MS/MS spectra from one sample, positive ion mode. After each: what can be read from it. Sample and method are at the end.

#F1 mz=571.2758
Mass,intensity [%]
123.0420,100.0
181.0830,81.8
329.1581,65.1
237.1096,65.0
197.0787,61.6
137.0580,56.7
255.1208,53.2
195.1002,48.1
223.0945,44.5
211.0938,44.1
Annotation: Not annotated. Eluted at 9.7 min.

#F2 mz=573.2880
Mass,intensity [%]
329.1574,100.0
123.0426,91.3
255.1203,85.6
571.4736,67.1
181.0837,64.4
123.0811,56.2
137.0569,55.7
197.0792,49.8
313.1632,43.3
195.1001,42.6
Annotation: No annotation. Eluted at 10.0 min.

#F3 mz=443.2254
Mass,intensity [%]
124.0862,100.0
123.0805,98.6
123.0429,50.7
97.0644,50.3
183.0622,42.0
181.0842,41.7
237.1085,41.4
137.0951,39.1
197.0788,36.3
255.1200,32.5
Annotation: Tentative composition C20H36NaO9+. Another ion of the same compound would help confirm this. Estimated probability 0.54. Eluted at 10.8 min.
Assigned peaks: 137.0951: C7H14NaO+; 97.0644: C6H9O+

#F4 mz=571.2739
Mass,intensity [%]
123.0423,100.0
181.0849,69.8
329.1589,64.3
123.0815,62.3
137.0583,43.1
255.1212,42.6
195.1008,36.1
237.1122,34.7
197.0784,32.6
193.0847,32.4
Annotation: Ranked ion formulas (unconfirmed): C26H44NaO12+ (100% of fragment height). Eluted at 10.3 min.

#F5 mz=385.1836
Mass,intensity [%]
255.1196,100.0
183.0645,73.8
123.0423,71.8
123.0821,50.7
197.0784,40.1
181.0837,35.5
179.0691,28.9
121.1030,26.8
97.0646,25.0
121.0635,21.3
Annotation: Not annotated. Eluted at 9.9 min.

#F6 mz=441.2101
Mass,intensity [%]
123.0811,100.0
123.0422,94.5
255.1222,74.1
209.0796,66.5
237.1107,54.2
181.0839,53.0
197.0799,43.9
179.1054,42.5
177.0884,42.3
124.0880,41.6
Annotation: Likely formula C20H34O9 ([M+Na]+, ion C20H34NaO9+). This scan alone may not settle the call. Estimated probability 0.81. Eluted at 10.3 min.
Assigned peaks: 179.1054: C9H16NaO2+

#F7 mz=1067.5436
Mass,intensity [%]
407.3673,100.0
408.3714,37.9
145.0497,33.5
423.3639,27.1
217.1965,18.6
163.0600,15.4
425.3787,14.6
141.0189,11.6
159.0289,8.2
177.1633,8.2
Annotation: Tentative composition C54H83O21+. Another ion of the same compound would help confirm this. Estimated probability 0.58. Eluted at 6.2 min.
Assigned peaks: 425.3787: C30H49O+; 423.3639: C30H47O+; 407.3673: C30H47+; 217.1965: C16H25+; 163.0600: C6H11O5+; 159.0289: C6H7O5+; 145.0497: C6H9O4+; 141.0189: C6H5O4+

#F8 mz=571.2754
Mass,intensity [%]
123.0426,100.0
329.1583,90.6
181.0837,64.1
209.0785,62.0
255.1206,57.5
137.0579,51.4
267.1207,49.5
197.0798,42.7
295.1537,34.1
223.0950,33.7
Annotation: Unassigned. Eluted at 9.8 min.

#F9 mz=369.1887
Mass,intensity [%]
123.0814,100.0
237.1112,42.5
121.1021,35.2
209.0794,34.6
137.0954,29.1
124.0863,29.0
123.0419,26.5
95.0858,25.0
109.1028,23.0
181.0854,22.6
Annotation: Tentative composition C17H30NaO7+. Another ion of the same compound would help confirm this. Estimated probability 0.61. Eluted at 10.8 min.
Assigned peaks: 121.1021: C9H13+; 95.0858: C7H11+

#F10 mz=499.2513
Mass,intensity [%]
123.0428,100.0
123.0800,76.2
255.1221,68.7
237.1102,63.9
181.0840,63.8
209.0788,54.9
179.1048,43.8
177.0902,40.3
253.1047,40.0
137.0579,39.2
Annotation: Tentative composition C23H40NaO10+. Estimated probability 0.56. Eluted at 10.0 min.
Assigned peaks: 253.1047: C11H18NaO5+; 179.1048: C9H16NaO2+; 177.0902: C9H14NaO2+

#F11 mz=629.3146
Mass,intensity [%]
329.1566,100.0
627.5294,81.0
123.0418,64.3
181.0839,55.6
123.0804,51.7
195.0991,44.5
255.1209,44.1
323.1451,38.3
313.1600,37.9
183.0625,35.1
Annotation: No annotation. Eluted at 10.4 min.

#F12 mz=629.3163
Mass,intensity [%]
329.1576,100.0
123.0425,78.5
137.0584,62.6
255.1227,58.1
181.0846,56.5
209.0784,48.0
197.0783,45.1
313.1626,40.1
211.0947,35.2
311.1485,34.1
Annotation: No annotation. Eluted at 10.0 min.

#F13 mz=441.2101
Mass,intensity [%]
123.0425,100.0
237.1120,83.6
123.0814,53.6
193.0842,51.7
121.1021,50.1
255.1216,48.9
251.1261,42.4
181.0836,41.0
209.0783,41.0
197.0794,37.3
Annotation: Likely formula C20H34O9 ([M+Na]+, ion C20H34NaO9+). This scan alone may not settle the call. Estimated probability 0.81. Eluted at 10.2 min.
Assigned peaks: 251.1261: C12H20NaO4+; 193.0842: C9H14NaO3+; 121.1021: C9H13+

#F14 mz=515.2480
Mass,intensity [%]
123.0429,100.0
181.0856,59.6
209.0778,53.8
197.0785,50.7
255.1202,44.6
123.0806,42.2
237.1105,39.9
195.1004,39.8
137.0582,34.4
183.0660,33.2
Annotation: Tentative composition C23H40NaO11+. This scan alone may not settle the call. Estimated probability 0.64. Eluted at 9.9 min.
Assigned peaks: 183.0660: C9H11O4+

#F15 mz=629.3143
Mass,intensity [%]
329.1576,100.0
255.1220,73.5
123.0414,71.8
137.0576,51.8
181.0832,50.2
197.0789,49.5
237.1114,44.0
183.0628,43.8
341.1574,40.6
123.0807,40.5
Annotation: Unknown. Eluted at 10.1 min.

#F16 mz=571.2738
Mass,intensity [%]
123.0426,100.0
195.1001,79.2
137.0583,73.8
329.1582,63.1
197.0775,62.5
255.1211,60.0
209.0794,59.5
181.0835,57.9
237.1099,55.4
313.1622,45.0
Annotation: No annotation. Eluted at 9.8 min.

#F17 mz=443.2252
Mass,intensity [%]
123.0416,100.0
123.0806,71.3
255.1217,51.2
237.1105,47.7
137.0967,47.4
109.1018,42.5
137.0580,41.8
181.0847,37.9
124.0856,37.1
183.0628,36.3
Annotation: Tentative composition C20H36NaO9+. This scan alone may not settle the call. Estimated probability 0.56. Eluted at 10.3 min.
Assigned peaks: 183.0628: C7H12NaO4+; 137.0967: C9H13O+; 109.1018: C8H13+

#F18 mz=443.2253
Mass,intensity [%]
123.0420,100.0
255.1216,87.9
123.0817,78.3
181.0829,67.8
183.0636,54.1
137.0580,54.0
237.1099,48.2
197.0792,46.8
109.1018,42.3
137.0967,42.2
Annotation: Tentative composition C20H36NaO9+. This scan alone may not settle the call. Estimated probability 0.71. Eluted at 10.1 min.
Assigned peaks: 183.0636: C7H12NaO4+; 137.0967: C9H13O+; 109.1018: C8H13+

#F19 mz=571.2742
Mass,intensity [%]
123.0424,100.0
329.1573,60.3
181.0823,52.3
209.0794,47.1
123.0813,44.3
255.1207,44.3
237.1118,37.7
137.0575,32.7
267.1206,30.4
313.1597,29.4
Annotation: No annotation. Eluted at 8.7 min.

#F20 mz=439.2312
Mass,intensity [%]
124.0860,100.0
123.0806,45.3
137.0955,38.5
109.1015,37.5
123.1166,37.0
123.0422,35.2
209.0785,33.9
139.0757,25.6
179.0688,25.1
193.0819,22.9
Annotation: By mass alone: 123.1166 C9H15+, 109.1015 C8H13+. Eluted at 10.9 min.

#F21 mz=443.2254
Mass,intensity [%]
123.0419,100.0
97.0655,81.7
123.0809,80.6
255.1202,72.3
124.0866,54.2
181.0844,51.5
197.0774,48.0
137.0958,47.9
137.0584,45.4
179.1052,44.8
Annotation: By mass alone: 124.0866 C6H10N3+, 97.0655 C6H9O+. Eluted at 10.4 min.

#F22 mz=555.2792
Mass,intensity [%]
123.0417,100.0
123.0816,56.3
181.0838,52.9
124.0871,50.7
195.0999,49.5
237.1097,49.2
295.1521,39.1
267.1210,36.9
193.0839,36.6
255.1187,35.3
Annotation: By mass alone: 124.0871 C6H10N3+. Eluted at 10.7 min.

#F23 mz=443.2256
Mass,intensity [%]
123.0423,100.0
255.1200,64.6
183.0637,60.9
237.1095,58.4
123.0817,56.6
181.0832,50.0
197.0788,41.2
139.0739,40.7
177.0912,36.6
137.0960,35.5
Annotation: Likely formula C20H36O9 ([M+Na]+, ion C20H36NaO9+). Estimated probability 0.71. Eluted at 10.1 min.
Assigned peaks: 183.0637: C7H12NaO4+; 177.0912: C11H13O2+; 139.0739: C6H12NaO2+; 137.0960: C9H13O+

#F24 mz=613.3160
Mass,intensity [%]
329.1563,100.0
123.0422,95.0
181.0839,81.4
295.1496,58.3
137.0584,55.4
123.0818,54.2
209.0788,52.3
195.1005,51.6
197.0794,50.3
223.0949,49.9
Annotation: Not annotated. Eluted at 9.7 min.

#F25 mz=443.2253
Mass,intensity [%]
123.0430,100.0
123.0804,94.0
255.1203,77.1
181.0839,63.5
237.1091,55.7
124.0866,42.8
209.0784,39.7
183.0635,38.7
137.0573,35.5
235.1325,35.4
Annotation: Unknown. Eluted at 10.5 min.

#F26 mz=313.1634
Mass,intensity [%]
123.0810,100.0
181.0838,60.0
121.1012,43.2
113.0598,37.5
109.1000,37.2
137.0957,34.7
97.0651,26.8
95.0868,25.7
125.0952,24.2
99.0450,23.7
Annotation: Tentative composition C16H25O6+. The call may need more than this one scan. Estimated probability 0.65. Eluted at 10.8 min.
Assigned peaks: 121.1012: C9H13+; 113.0598: C6H9O2+; 99.0450: C5H7O2+; 97.0651: C6H9O+; 95.0868: C7H11+

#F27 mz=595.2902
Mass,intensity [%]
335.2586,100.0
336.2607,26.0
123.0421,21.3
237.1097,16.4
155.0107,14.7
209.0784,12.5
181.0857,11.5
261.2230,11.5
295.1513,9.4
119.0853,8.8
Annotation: Likely the lipid LPI 18:3 (C27H47O12P, [M+H]+). This scan alone may not settle the call. Estimated probability 0.72. Eluted at 6.3 min.
Assigned peaks: 335.2586: C21H35O3+; 295.1513: C23H19+; 261.2230: C18H29O+; 155.0107: C3H8O5P+; 119.0853: C9H11+

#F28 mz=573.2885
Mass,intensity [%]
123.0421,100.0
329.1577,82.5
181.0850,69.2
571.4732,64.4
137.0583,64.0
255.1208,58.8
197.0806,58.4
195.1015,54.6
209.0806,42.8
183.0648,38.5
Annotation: Ranked ion formulas (unconfirmed): C26H46NaO12+ (86% of fragment height). Eluted at 10.2 min.

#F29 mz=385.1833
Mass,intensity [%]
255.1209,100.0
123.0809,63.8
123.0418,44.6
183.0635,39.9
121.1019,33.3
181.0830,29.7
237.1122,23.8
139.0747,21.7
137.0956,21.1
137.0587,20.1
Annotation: By mass alone: 121.1019 C9H13+. Eluted at 10.5 min.

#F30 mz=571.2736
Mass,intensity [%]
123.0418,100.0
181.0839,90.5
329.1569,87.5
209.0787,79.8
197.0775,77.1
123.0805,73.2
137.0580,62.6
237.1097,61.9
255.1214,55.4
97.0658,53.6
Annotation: By mass alone: 97.0658 C6H9O+. Ranked ion formulas (unconfirmed): C26H44NaO12+ (90% of fragment height). Eluted at 10.1 min.

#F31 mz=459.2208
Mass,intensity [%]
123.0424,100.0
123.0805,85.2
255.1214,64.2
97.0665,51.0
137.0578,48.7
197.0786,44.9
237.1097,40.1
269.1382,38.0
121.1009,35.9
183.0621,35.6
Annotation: By mass alone: 121.1009 C9H13+. Eluted at 10.3 min.

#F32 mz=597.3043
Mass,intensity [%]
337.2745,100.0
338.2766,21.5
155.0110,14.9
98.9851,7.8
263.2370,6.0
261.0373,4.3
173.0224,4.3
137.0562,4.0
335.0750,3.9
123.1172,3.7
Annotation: A weak lead: LPI 18:2, C27H49O12P, [M+H]+. Estimated probability 0.65. Eluted at 6.6 min.
Assigned peaks: 337.2745: C21H37O3+; 263.2370: C18H31O+; 261.0373: C6H14O9P+; 173.0224: C3H10O6P+; 155.0110: C3H8O5P+; 98.9851: H4O4P+

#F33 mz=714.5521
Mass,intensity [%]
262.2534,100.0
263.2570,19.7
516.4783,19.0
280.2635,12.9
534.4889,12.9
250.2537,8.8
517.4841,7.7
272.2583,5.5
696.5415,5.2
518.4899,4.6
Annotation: A weak lead: HexCer 34:2;O3, C40H75NO9, [M+H]+. Estimated probability 0.52. Eluted at 9.9 min.
Assigned peaks: 696.5415: C40H74NO8+ loss of H2O; 534.4889: C34H64NO3+; 516.4783: C34H62NO2+; 280.2635: C18H34NO+; 272.2583: C16H34NO2+; 262.2534: C18H32N+; 250.2537: C17H32N+

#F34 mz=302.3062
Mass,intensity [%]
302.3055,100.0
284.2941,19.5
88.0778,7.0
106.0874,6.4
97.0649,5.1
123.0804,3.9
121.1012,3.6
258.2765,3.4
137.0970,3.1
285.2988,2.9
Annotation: Likely formula C18H39NO2 ([M+H]+, ion C18H40NO2+). Eluted at 6.5 min.

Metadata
Source given for the study: food metagenome
Instrument: maXis
Preparation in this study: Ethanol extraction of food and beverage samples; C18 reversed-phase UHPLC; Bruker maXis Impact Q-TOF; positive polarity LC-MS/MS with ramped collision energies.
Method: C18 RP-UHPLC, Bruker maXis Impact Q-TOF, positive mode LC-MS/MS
Extract: ethanol
Material: food and beverage
Dataset: Global Foodomics dataset 3500
